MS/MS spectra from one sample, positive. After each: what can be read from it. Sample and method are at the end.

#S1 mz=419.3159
Large, 25-100%: 149.0236 [C8H5O3+],360.8394
Small, 0-25%: 100.1125,109.1015 [C8H13+],123.0422,123.0806 [C8H11O+],123.1163 [C9H15+],137.0568,149.1360,197.0787,304.9243,316.2730,361.0174,401.3043 [C26H41O3+]
Which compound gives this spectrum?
Tentatively Diisononyl phthalate, CC(C)CCCCCCOC(=O)c1ccccc1C(=O)OCCCCCCC(C)C or a related isomer (C26H42O4, [M+H]+). Estimated probability 0.50. It comes off at 5044 s.
Possible structures for C26H42O4 [M+H]+ (probability): Diisononyl phthalate, CC(C)CCCCCCOC(=O)c1ccccc1C(=O)OCCCCCCC(C)C (0.50); something else (0.50)

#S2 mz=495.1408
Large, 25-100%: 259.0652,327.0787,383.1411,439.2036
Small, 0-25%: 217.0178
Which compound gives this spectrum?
Ranked ion formulas (unconfirmed): C20H28N2NaO9S+ (79% of fragment height). It comes off at 5109 s.

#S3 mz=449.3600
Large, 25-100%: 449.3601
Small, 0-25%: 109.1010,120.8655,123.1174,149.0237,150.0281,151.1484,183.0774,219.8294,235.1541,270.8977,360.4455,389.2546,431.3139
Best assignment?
Small ions: 151.1484 C11H19+, 123.1174 C9H15+, 109.1010 C8H13+. It comes off at 5107 s.

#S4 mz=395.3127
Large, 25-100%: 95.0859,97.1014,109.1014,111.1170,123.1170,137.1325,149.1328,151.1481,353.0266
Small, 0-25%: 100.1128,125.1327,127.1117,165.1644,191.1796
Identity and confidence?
Small ions: 165.1644 C12H21+, 151.1481 C11H19+, 149.1328 C11H17+, 137.1325 C10H17+, 127.1117 C8H15O+, 125.1327 C9H17+, 123.1170 C9H15+, 111.1170 C8H15+, 109.1014 C8H13+, 100.1128 C6H14N+, 97.1014 C7H13+, 95.0859 C7H11+. It comes off at 5073 s.

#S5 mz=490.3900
Large, 25-100%: 100.1124 [C6H14N+]
Small, 0-25%: 113.0231,169.0889,169.9716,170.8046,195.0351,232.7572,338.8053,444.0465
Identity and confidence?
Tentative composition C30H52NO4+. Estimated probability 0.66. It comes off at 5087 s.

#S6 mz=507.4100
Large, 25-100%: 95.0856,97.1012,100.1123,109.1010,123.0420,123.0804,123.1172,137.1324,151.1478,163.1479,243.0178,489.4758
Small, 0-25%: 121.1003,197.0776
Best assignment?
Small ions: 163.1479 C12H19+, 151.1478 C11H19+, 137.1324 C10H17+, 123.1172 C9H15+, 123.0804 C8H11O+, 109.1010 C8H13+, 100.1123 C6H14N+, 97.1012 C7H13+, 95.0856 C7H11+. It comes off at 5180 s.

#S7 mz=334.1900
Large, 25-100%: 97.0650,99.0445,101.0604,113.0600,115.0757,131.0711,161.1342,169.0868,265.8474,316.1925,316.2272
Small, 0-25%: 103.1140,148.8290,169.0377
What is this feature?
Small ions: 169.0868 C9H13O3+, 131.0711 C6H11O3+, 115.0757 C6H11O2+, 113.0600 C6H9O2+, 101.0604 C5H9O2+, 99.0445 C5H7O2+, 97.0650 C6H9O+. It comes off at 5082 s.

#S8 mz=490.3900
Large, 25-100%: 100.1123 [C6H14N+]
Small, 0-25%: 97.0646,135.1500,140.0750,195.0356,309.0134,430.3682
Best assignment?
Tentative composition C30H52NO4+. This scan alone may not settle the call. Estimated probability 0.74. It comes off at 5027 s.

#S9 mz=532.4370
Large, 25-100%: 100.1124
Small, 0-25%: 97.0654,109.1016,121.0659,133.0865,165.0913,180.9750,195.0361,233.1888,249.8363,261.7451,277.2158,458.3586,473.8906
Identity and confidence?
Ranked ion formulas (unconfirmed): C33H58NO4+ (45% of fragment height). If C33H58NO4+: fragments: 277.2158 C18H29O2+, 165.0913 C10H13O2+, 121.0659 C8H9O+, 109.1016 C8H13+, 100.1124 C6H14N+, 97.0654 C6H9O+. It comes off at 5071 s.

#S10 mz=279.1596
Large, 25-100%: 109.1013 [C8H13+],137.0963 [C9H13O+],149.0235 [C8H5O3+],261.2201
Small, 0-25%: 95.0859 [C7H11+],116.9678,121.1012 [C9H13+],123.0809 [C8H11O+],123.1169 [C9H15+],135.1170 [C10H15+],139.1120 [C9H15O+],151.1118 [C10H15O+],221.1149,243.2117
Best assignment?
Likely formula C16H22O4 ([M+H]+, ion C16H23O4+). Estimated probability 0.84. It comes off at 5151 s.
Possible structures for C16H22O4 [M+H]+ (probability): Dibutyl phthalate, CCCCOC(=O)c1ccccc1C(=O)OCCCC (0.12); something else (0.88)

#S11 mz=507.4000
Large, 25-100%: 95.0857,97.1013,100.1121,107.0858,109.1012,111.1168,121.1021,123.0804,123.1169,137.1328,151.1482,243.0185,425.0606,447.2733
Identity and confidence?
Ranked ion formulas (unconfirmed): C26H55N2O7+ (71% of fragment height). Small ions: 151.1482 C11H19+, 137.1328 C10H17+, 123.1169 C9H15+, 121.1021 C9H13+, 111.1168 C8H15+, 109.1012 C8H13+, 107.0858 C8H11+, 100.1121 C6H14N+, 97.1013 C7H13+, 95.0857 C7H11+. It comes off at 5047 s.

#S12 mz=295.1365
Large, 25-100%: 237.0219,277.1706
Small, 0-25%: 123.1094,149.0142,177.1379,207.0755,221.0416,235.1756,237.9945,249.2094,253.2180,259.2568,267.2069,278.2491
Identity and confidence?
Likely siloxane background ion. This scan alone may not settle the call. Estimated probability 0.93. It comes off at 5052 s.

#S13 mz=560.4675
Large, 25-100%: 100.1123 [C6H14N+]
Small, 0-25%: 111.0626,125.9209,161.0020,181.0834,250.8778,274.0714,357.2447,370.9041,395.1967,417.4218,497.1555
What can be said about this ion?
Tentative composition C35H62NO4+. Estimated probability 0.67. It comes off at 5070 s.

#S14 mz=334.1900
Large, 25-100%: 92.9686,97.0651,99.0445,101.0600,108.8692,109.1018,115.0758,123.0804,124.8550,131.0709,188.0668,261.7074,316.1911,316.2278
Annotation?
Small ions: 131.0709 C6H11O3+, 123.0804 C8H11O+, 115.0758 C6H11O2+, 109.1018 C8H13+, 101.0600 C5H9O2+, 99.0445 C5H7O2+, 97.0651 C6H9O+. It comes off at 5143 s.

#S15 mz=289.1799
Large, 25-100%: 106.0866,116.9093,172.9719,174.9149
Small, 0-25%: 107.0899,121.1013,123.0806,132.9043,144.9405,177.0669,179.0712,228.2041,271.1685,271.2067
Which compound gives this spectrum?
Small ions: 123.0806 C8H11O+, 121.1013 C9H13+. It comes off at 5189 s.

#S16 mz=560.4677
Large, 25-100%: 100.1124 [C6H14N+]
Small, 0-25%: 109.1014 [C8H13+],123.0418,196.8220,251.2944,294.3146,348.2953,484.7433
What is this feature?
Tentative composition C35H62NO4+. This scan alone may not settle the call. Estimated probability 0.75. It comes off at 5132 s.

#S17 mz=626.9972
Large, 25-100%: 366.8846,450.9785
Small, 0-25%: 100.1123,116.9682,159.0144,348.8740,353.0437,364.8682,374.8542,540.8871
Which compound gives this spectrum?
Likely inorganic or metal-containing ion. Estimated probability 0.80. It comes off at 5057 s.

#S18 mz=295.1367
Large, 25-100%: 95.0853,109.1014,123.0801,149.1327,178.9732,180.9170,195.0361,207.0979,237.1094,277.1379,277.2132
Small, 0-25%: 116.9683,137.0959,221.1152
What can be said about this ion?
Likely siloxane background ion. This scan alone may not settle the call. Estimated probability 0.93. It comes off at 5112 s.

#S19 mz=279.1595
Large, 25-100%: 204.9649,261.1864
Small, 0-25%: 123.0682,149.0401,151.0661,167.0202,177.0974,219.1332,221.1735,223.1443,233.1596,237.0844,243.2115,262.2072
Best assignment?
The ion is C16H23O4+. This scan alone may not settle the call. Much of the strong signal is not assigned to this ion. It comes off at 5090 s.

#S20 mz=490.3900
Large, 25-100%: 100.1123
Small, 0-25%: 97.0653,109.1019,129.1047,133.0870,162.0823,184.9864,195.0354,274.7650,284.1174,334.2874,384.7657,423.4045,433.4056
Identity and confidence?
Ranked ion formulas (unconfirmed): C30H52NO4+ (43% of fragment height). Top candidate: [M+H]+ of C30H51NO4. If C30H52NO4+: fragment formulas: 109.1019 C8H13+, 100.1123 C6H14N+, 97.0653 C6H9O+. It comes off at 5165 s.

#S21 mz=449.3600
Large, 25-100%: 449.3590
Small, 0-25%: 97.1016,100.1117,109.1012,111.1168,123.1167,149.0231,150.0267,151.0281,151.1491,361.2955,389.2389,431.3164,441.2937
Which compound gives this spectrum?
Small ions: 123.1167 C9H15+, 111.1168 C8H15+, 109.1012 C8H13+, 100.1117 C6H14N+, 97.1016 C7H13+. It comes off at 5169 s.

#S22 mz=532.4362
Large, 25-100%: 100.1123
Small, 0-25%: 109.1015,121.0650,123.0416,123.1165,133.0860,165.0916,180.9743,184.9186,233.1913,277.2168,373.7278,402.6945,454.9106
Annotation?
Ranked ion formulas (unconfirmed): C33H58NO4+ (57% of fragment height). If C33H58NO4+: peaks explained: 277.2168 C18H29O2+, 233.1913 C16H25O+, 165.0916 C10H13O2+, 123.1165 C9H15+, 121.0650 C8H9O+, 109.1015 C8H13+, 100.1123 C6H14N+. It comes off at 5133 s.

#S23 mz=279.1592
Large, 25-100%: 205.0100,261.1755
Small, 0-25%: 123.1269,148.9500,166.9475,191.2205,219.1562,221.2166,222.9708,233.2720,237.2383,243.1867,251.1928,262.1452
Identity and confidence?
The ion is C16H23O4+. This scan alone may not settle the call. Much of the strong signal is not assigned to this ion. It comes off at 5017 s.

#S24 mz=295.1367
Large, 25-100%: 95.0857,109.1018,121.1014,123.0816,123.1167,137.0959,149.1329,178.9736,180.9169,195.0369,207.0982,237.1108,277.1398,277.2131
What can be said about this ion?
Small ions: 149.1329 C11H17+, 123.1167 C9H15+, 121.1014 C9H13+, 109.1018 C8H13+, 95.0857 C7H11+. It comes off at 5175 s.

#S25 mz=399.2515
Large, 25-100%: 199.0732 [C6H16O5P+]
Small, 0-25%: 98.9843 [H4O4P+],101.0601 [C5H9O2+],101.0964 [C6H13O+],111.0443 [C6H7O2+],123.0420,129.0548 [C6H9O3+],143.0107 [C2H8O5P+],181.0836,209.0790,213.0544,255.1205,267.1213,299.1627 [C12H28O6P+]
Identity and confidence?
Likely Tri(butoxyethyl)phosphate, CCCCOCCOP(=O)(OCCOCCCC)OCCOCCCC or a close isomer (C18H39O7P, [M+H]+). Likely class: Organic phosphoric acids and derivatives. Estimated probability 0.86. It comes off at 5079 s.
Possible structures for C18H39O7P [M+H]+ (probability): Tri(butoxyethyl)phosphate, CCCCOCCOP(=O)(OCCOCCCC)OCCOCCCC (0.44); something else (0.56)

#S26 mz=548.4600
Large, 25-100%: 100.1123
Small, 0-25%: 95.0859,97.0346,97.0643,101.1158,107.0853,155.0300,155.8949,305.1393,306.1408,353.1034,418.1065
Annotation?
Small ions: 100.1123 C6H14N+, 95.0859 C7H11+. It comes off at 5103 s.

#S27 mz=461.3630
Large, 25-100%: 149.0235 [C8H5O3+]
Small, 0-25%: 99.1165,100.1126,123.0420,167.0342,181.0836,189.1474,195.0990,197.0799,255.1200,269.1357,329.1568,387.1703,461.3571
Identity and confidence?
Likely formula C29H48O4 ([M+H]+, ion C29H49O4+). Likely class: Benzene and substituted derivatives. This scan alone may not settle the call. Estimated probability 0.86. It comes off at 5154 s.
Possible structures for C29H48O4 [M+H]+ (probability): 1-O-decyl 2-O-undecyl benzene-1,2-dicarboxylate, CCCCCCCCCCCOC(=O)c1ccccc1C(=O)OCCCCCCCCCC (0.13); 2-henicosoxycarbonylbenzoic acid, CCCCCCCCCCCCCCCCCCCCCOC(=O)c1ccccc1C(=O)O (0.08); something else (0.79)

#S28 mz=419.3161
Large, 25-100%: 149.0235 [C8H5O3+],360.8401,361.0176
Small, 0-25%: 100.1124,101.1156,109.1019 [C8H13+],123.0418,123.0803 [C8H11O+],137.0575,197.0782,211.0928,271.1127,331.2953,401.3036
What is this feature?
Tentatively Diisononyl phthalate, CC(C)CCCCCCOC(=O)c1ccccc1C(=O)OCCCCCCC(C)C or a related isomer (C26H42O4, [M+H]+). Estimated probability 0.55. It comes off at 5168 s.
Possible structures for C26H42O4 [M+H]+ (probability): Diisononyl phthalate, CC(C)CCCCCCOC(=O)c1ccccc1C(=O)OCCCCCCC(C)C (0.49); something else (0.51)

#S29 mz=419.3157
Large, 25-100%: 149.0234 [C8H5O3+],361.0174
Small, 0-25%: 100.1122,109.1018 [C8H13+],123.0414,123.0806 [C8H11O+],137.0569,197.0781,213.1109,255.1186,271.1150,331.2974,360.8387,401.3047 [C26H41O3+]
What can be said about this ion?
Tentatively Diisononyl phthalate, CC(C)CCCCCCOC(=O)c1ccccc1C(=O)OCCCCCCC(C)C or a related isomer (C26H42O4, [M+H]+). Estimated probability 0.55. It comes off at 5106 s.
Possible structures for C26H42O4 [M+H]+ (probability): Diisononyl phthalate, CC(C)CCCCCCOC(=O)c1ccccc1C(=O)OCCCCCCC(C)C (0.50); something else (0.50)

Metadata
Organism or sample type: Mus musculus
Acquired on: LTQ Orbitrap Velos
Material: lung
Treatment: mock infection (PBS)
Time: 2 days
Method: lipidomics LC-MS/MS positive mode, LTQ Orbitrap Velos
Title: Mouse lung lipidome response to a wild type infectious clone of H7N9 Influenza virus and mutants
Keywords: omics, lipidomics, H7N9
MassIVE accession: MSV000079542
